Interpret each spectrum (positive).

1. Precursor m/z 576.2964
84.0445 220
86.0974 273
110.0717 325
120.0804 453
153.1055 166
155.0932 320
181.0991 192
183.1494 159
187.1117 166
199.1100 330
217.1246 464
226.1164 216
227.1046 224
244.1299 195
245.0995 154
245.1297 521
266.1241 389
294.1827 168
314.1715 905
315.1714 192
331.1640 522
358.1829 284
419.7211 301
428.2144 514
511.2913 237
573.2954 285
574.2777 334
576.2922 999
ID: Fragments with one fitting formula: 120.0804 C8H10N+, 86.0974 C5H12N+, 84.0445 C4H6NO+. Possible markers: 120.0804 (phenylalanine immonium), 86.0974 (leucine or isoleucine immonium), 84.0445 (glutamate or glutamine fragment). Retention time: 1.5 min.

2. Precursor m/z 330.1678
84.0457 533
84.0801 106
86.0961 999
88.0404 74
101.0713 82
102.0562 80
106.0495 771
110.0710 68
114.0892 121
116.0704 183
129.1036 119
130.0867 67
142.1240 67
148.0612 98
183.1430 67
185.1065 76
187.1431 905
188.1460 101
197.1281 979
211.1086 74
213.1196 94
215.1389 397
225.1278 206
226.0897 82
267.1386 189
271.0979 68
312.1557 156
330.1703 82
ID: Ion formula probably C14H24N3O6+. (p = 0.59). Retention time: 1.6 min.
Peak assignments: 312.1557: C14H22N3O5+ loss of H2O; 215.1389: C10H19N2O3+; 211.1086: C10H15N2O3+; 197.1281: C10H17N2O2+; 187.1431: C9H19N2O2+; 185.1065: C12H13N2+; 148.0612: C5H10NO4+; 130.0867: C6H12NO2+; 116.0704: C5H10NO2+; 110.0710: C5H8N3+; 106.0495: C3H8NO3+; 101.0713: C4H9N2O+; 88.0404: C3H6NO2+; 86.0961: C5H12N+; 84.0801: C5H10N+

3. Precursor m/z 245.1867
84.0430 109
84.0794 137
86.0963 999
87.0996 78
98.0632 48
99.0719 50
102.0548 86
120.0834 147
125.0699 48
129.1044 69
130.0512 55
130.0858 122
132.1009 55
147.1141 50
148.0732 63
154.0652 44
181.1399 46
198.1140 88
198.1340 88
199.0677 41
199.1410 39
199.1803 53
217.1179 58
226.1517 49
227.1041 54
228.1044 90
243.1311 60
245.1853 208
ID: Likely formula C12H24N2O3 ([M+H]+, ion C12H25N2O3+). (p = 0.83). Retention time: 1.6 min.
Peak assignments: 245.1853: C12H25N2O3+ precursor; 199.1803: C11H23N2O+ loss of CH2O2; 130.0858: C6H12NO2+; 102.0548: C4H8NO2+; 86.0963: C5H12N+
Ranked candidates for C12H24N2O3 [M+H]+: 0.08 Leucylleucine, CC(C)CC(N)C(=O)NC(CC(C)C)C(=O)O; 0.04 H-Leu-Ile-OH, CCC(C)C(NC(=O)C(N)CC(C)C)C(=O)O; 0.88 none of these

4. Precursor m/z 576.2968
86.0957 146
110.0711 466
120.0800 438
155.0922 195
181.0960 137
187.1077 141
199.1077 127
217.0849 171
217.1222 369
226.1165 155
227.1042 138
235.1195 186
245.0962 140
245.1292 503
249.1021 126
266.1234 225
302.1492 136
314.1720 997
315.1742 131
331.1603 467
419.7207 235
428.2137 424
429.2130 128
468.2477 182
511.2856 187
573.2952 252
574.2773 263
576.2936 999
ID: Fragments with one fitting formula: 155.0922 C6H11N4O+, 110.0711 C5H8N3+, 86.0957 C5H12N+. Possible markers: 110.0711 (histidine immonium). Retention time: 1.6 min.

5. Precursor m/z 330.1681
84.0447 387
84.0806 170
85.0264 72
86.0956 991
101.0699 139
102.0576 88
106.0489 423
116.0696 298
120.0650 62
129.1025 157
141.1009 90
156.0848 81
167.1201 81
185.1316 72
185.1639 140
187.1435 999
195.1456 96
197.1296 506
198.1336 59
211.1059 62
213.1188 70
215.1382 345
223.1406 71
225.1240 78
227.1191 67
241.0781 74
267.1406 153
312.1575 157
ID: Ion formula probably C14H24N3O6+. (p = 0.59). Retention time: 1.6 min.
Peak assignments: 312.1575: C14H22N3O5+ loss of H2O; 225.1240: C11H17N2O3+; 215.1382: C10H19N2O3+; 197.1296: C10H17N2O2+; 187.1435: C9H19N2O2+; 185.1639: C10H21N2O+; 129.1025: C6H13N2O+; 120.0650: C4H10NO3+; 116.0696: C5H10NO2+; 106.0489: C3H8NO3+; 86.0956: C5H12N+; 84.0806: C5H10N+; 84.0447: C4H6NO+

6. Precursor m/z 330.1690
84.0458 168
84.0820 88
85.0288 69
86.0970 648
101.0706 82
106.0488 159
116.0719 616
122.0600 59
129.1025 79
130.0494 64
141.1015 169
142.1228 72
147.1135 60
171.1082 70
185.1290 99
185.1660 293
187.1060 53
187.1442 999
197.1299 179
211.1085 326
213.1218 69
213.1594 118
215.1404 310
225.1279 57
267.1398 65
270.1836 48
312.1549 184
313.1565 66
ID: Ion formula probably C14H24N3O6+. A better scan would help confirm this. (p = 0.53). Retention time: 1.6 min.
Peak assignments: 312.1549: C14H22N3O5+ loss of H2O; 215.1404: C10H19N2O3+; 213.1594: C11H21N2O2+; 211.1085: C10H15N2O3+; 187.1442: C9H19N2O2+; 185.1660: C10H21N2O+; 185.1290: C9H17N2O2+; 147.1135: C6H15N2O2+; 142.1228: C8H16NO+; 141.1015: C7H13N2O+; 130.0494: C5H8NO3+; 129.1025: C6H13N2O+; 122.0600: C7H8NO+; 101.0706: C4H9N2O+; 86.0970: C5H12N+; 85.0288: C4H5O2+

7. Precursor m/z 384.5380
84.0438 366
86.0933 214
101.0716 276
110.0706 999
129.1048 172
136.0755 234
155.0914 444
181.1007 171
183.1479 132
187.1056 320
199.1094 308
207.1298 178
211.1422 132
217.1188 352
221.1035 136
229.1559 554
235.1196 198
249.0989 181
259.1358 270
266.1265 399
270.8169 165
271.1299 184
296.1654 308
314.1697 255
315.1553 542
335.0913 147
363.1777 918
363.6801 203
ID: Fragments with one fitting formula: 110.0706 C5H8N3+, 101.0716 C4H9N2O+, 84.0438 C4H6NO+. Possible markers: 110.0706 (histidine immonium), 84.0438 (glutamate or glutamine fragment). Retention time: 1.6 min.

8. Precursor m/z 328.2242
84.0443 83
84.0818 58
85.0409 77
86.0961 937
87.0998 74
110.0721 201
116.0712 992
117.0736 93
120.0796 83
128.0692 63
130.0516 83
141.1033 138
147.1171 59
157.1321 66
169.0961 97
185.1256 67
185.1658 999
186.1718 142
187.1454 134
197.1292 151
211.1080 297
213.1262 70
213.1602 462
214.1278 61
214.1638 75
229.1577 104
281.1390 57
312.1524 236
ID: [M+H]+ of C16H29N3O4; a weak lead is Ile-Val-Pro, CCC(C)C(N)C(=O)NC(C(=O)N1CCCC1C(=O)O)C(C)C or something close to it. (p = 0.52). Retention time: 1.6 min.
Peak assignments: 229.1577: C14H19N3+•; 213.1602: C11H21N2O2+; 211.1080: C10H15N2O3+; 197.1292: C10H17N2O2+; 187.1454: C9H19N2O2+; 185.1658: C10H21N2O+; 147.1171: C11H15+; 141.1033: C7H13N2O+; 116.0712: C5H10NO2+; 110.0721: C5H8N3+; 86.0961: C5H12N+; 84.0818: C5H10N+; 84.0443: C4H6NO+
Ranked candidates for C16H29N3O4 [M+H]+: 0.29 Val-Leu-Pro, CC(C)CC(NC(=O)C(N)C(C)C)C(=O)N1CCCC1C(=O)O; 0.14 Val-Ile-Pro, CCC(C)C(NC(=O)C(N)C(C)C)C(=O)N1CCCC1C(=O)O; 0.06 Ile-Val-Pro, CCC(C)C(N)C(=O)NC(C(=O)N1CCCC1C(=O)O)C(C)C; 0.05 Leu-Val-Pro, CC(C)CC(N)C(=O)NC(C(=O)N1CCCC1C(=O)O)C(C)C; 0.46 none of these

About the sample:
Organism or sample type: Escherichia coli
Mass spectrometer: maXis 4G
Preparation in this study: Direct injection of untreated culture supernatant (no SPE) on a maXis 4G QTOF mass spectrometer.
Sample: method: direct injection, maXis 4G; extract: untreated, no SPE; material: culture supernatant; setting: American Gut bloom isolates
Project: AMG Bloom Attack untreated supernatant
